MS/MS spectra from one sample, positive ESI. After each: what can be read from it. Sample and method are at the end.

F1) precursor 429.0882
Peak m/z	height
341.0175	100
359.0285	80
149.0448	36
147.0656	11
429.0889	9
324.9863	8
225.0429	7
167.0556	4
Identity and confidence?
Likely siloxane background ion. Observed at 9.5 min.

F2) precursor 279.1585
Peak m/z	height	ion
149.0232	100	C8H5O3+
229.9236	22
239.9209	10
211.9118	3
249.9030	3
Which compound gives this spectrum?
C16H23O4+; most likely C16H22O4 as [M+H]+. No structure assigned. Likely class: Benzene and substituted derivatives. This scan alone may not settle the call. Observed at 9.6 min.
Structure candidates for C16H22O4 [M+H]+, most likely first: 0.42 Dibutyl phthalate, CCCCOC(=O)c1ccccc1C(=O)OCCCC; 0.06 Diisobutyl phthalate, CC(C)COC(=O)c1ccccc1C(=O)OCC(C)C; 0.04 Octyl hydrogen phthalate, CCCCCCCCOC(=O)c1ccccc1C(=O)O; 0.48 not listed

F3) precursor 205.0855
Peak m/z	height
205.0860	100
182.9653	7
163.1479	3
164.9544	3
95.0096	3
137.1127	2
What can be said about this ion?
Best ion formula, uncertain: C12H13O3+. This scan alone may not settle the call. Observed at 9.6 min.

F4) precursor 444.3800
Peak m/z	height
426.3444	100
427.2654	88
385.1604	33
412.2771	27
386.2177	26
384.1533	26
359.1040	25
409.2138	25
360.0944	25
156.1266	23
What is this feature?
Best ion formula, uncertain: C24H50N3O4+. This scan alone may not settle the call. Much of the strong signal is not assigned to this ion. Observed at 9.7 min.

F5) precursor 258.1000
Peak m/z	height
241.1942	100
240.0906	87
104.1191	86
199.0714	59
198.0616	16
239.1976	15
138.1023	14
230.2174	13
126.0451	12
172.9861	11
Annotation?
Losses from the precursor: H2O to 240.0906. Low-mass fragments fit 138.1023 C7H12N3+. Observed at 9.7 min.

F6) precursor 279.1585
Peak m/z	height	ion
149.0232	100	C8H5O3+
229.9236	20
239.9220	9
239.9018	3
Identity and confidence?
C16H23O4+; most likely C16H22O4 as [M+H]+. No structure assigned. Likely class: Benzene and substituted derivatives. Observed at 9.7 min.
Structure candidates for C16H22O4 [M+H]+, most likely first: 0.30 Dibutyl phthalate, CCCCOC(=O)c1ccccc1C(=O)OCCCC; 0.08 Diisobutyl phthalate, CC(C)COC(=O)c1ccccc1C(=O)OCC(C)C; 0.05 MEHP, CCCCC(CC)COC(=O)c1ccccc1C(=O)O; 0.05 Octyl hydrogen phthalate, CCCCCCCCOC(=O)c1ccccc1C(=O)O; 0.52 not listed

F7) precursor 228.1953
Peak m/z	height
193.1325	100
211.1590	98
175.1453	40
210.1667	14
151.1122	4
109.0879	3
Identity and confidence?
Composition C13H26NO2+; not identified further. This scan alone may not settle the call. Much of the strong signal is not assigned to this ion. Observed at 9.7 min.

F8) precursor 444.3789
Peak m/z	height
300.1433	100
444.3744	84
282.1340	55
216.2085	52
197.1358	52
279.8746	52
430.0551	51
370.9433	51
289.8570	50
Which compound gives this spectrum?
Best ion formula, uncertain: C24H50N3O4+. This scan alone may not settle the call. Observed at 9.8 min.

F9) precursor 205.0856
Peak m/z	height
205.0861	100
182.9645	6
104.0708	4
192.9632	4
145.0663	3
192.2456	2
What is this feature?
Best ion formula, uncertain: C12H13O3+. This scan alone may not settle the call. Observed at 9.8 min.

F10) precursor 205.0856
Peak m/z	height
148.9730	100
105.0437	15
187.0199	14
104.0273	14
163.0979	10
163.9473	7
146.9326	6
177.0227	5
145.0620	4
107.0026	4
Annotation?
Best ion formula, uncertain: C12H13O3+. This scan alone may not settle the call. Much of the strong signal is not assigned to this ion. Observed at 9.8 min.

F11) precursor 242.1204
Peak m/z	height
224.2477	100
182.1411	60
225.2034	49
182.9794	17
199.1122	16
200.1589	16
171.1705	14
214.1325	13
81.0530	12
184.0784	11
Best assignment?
Best ion formula, uncertain: C12H20NO2S+. This scan alone may not settle the call. Much of the strong signal is not assigned to this ion. Observed at 9.9 min.

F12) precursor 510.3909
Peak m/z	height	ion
104.1068	100	C5H14NO+
510.3918	66	C26H57NO6P+ (precursor)
184.0733	20	C5H15NO4P+
124.9998	4
Annotation?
Probably LPC O-18:0, C26H56NO6P, as [M+H]+. Observed at 10.0 min.

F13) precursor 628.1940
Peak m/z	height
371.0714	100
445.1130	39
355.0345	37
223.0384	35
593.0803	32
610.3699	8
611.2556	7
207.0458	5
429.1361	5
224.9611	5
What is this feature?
Likely siloxane background ion. This scan alone may not settle the call. Observed at 10.0 min.

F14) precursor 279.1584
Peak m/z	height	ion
149.0232	100	C8H5O3+
229.9235	22
239.9210	9
Best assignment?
C16H23O4+; most likely C16H22O4 as [M+H]+. No structure assigned. Likely class: Benzene and substituted derivatives. Observed at 10.1 min.
Structure candidates for C16H22O4 [M+H]+, most likely first: 0.30 Dibutyl phthalate, CCCCOC(=O)c1ccccc1C(=O)OCCCC; 0.08 Diisobutyl phthalate, CC(C)COC(=O)c1ccccc1C(=O)OCC(C)C; 0.05 MEHP, CCCCC(CC)COC(=O)c1ccccc1C(=O)O; 0.05 Octyl hydrogen phthalate, CCCCCCCCOC(=O)c1ccccc1C(=O)O; 0.52 not listed

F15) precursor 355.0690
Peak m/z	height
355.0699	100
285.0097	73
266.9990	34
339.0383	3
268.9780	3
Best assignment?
Likely siloxane background ion. Observed at 10.1 min.

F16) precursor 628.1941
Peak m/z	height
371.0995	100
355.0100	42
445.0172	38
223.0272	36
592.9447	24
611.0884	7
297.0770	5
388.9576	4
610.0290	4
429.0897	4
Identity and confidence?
Likely siloxane background ion. This scan alone may not settle the call. Observed at 10.2 min.

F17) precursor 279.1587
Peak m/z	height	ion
149.0233	100	C8H5O3+
229.9236	19
239.9212	6
95.0850	3
123.1165	3
What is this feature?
C16H23O4+; most likely C16H22O4 as [M+H]+. No structure assigned. Likely class: Benzene and substituted derivatives. Observed at 10.2 min.
Structure candidates for C16H22O4 [M+H]+, most likely first: 0.30 Dibutyl phthalate, CCCCOC(=O)c1ccccc1C(=O)OCCCC; 0.08 Diisobutyl phthalate, CC(C)COC(=O)c1ccccc1C(=O)OCC(C)C; 0.05 MEHP, CCCCC(CC)COC(=O)c1ccccc1C(=O)O; 0.05 Octyl hydrogen phthalate, CCCCCCCCOC(=O)c1ccccc1C(=O)O; 0.52 not listed

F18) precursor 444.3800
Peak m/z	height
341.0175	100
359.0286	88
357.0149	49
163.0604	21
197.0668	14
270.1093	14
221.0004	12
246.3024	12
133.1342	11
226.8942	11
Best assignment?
Likely siloxane background ion. Observed at 10.2 min.

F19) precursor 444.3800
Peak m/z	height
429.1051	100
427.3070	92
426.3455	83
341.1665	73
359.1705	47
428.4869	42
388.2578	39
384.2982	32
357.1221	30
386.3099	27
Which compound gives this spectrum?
Likely siloxane background ion. This scan alone may not settle the call. Observed at 10.2 min.

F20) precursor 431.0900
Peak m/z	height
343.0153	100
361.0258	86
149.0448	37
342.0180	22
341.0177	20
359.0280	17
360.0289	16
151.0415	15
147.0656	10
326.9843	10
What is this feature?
Likely inorganic or metal-containing ion. This scan alone may not settle the call. Observed at 10.2 min.

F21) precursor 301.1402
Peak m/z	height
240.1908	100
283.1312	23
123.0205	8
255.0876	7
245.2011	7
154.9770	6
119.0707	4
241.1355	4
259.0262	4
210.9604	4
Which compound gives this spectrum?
Composition C16H22NaO4+; not identified further. Another ion of the same compound would help confirm this. Much of the strong signal is not assigned to this ion. Observed at 10.3 min.

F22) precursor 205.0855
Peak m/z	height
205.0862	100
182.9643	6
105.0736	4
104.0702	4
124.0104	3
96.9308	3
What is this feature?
Best ion formula, uncertain: C12H13O3+. This scan alone may not settle the call. Observed at 10.3 min.

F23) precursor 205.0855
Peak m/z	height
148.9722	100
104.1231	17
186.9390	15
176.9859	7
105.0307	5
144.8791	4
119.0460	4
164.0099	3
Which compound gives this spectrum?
Best ion formula, uncertain: C12H13O3+. This scan alone may not settle the call. Much of the strong signal is not assigned to this ion. Observed at 10.3 min.

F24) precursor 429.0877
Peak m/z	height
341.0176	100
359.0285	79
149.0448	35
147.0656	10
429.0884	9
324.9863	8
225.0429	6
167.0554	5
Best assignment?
Likely siloxane background ion. Observed at 10.3 min.

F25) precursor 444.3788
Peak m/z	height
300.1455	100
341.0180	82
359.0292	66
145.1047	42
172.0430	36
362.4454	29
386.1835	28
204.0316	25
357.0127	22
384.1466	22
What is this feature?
Likely siloxane background ion. This scan alone may not settle the call. Observed at 10.4 min.

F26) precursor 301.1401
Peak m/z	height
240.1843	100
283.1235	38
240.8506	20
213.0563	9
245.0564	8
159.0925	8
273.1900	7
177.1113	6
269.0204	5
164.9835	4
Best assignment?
Composition C16H22NaO4+; not identified further. Another ion of the same compound would help confirm this. Much of the strong signal is not assigned to this ion. Observed at 10.4 min.

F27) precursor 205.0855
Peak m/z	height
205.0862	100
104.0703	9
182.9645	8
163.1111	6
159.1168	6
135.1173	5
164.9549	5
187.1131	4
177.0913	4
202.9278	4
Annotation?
Best ion formula, uncertain: C12H13O3+. This scan alone may not settle the call. Observed at 10.4 min.

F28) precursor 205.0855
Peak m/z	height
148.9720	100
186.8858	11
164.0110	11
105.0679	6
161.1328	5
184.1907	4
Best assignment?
Best ion formula, uncertain: C12H13O3+. This scan alone may not settle the call. Much of the strong signal is not assigned to this ion. Observed at 10.4 min.

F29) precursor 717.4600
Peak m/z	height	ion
191.1429	100	C13H19O+ (piece *Cc1c(C)cc(C(C)(C)C)c(O)c1C)
184.0732	25	C9H12O4+•
135.0804	12	C9H11O+
149.0960	6	C10H13O+
163.1479	4
Identity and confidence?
Likely Antioxidant TH-1790, Cc1cc(C(C)(C)C)c(O)c(C)c1Cn1c(=O)n(Cc2c(C)cc(C(C)(C)C)c(O)c2C)c(=O)n(Cc2c(C)cc(C(C)(C)C)c(O)c2C)c1=O (C42H57N3O6, [M+NH4]+). Observed at 10.5 min.
Structure candidates for C42H57N3O6 [M+NH4]+, most likely first: 0.81 Antioxidant TH-1790, Cc1cc(C(C)(C)C)c(O)c(C)c1Cn1c(=O)n(Cc2c(C)cc(C(C)(C)C)c(O)c2C)c(=O)n(Cc2c(C)cc(C(C)(C)C)c(O)c2C)c1=O; 0.19 not listed

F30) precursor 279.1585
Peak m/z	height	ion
149.0233	100	C8H5O3+
229.9240	12
239.9219	5
279.1573	3	C16H23O4+ (precursor)
Annotation?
C16H23O4+; most likely C16H22O4 as [M+H]+. No structure assigned. Observed at 10.5 min.
Structure candidates for C16H22O4 [M+H]+, most likely first: 0.30 Dibutyl phthalate, CCCCOC(=O)c1ccccc1C(=O)OCCCC; 0.08 Diisobutyl phthalate, CC(C)COC(=O)c1ccccc1C(=O)OCC(C)C; 0.05 MEHP, CCCCC(CC)COC(=O)c1ccccc1C(=O)O; 0.05 Octyl hydrogen phthalate, CCCCCCCCOC(=O)c1ccccc1C(=O)O; 0.52 not listed

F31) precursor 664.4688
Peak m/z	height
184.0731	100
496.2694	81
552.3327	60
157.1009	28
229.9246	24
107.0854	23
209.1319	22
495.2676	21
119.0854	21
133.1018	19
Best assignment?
Low-mass fragments fit 157.1009 C12H13+, 119.0854 C9H11+, 107.0854 C8H11+. Observed at 10.6 min.

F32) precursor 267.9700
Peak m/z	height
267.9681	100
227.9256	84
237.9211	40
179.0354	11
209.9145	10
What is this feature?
Likely inorganic or metal-containing ion. Observed at 10.7 min.

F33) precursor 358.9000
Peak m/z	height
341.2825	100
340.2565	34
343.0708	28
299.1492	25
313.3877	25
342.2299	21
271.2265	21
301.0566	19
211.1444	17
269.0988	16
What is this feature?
Likely inorganic or metal-containing ion. This scan alone may not settle the call. Observed at 10.7 min.

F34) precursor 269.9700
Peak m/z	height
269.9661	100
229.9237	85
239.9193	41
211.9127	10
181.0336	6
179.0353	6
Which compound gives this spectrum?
Likely inorganic or metal-containing ion. Observed at 10.8 min.

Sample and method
Sample origin: Homo sapiens
MS platform: LTQ Velos ETD
Preparation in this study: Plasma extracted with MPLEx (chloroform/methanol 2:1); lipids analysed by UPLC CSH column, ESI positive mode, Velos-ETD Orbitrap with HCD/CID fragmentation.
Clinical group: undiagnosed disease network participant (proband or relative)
Method: LC-MS/MS lipidomics, positive mode
Material: blood plasma
Study: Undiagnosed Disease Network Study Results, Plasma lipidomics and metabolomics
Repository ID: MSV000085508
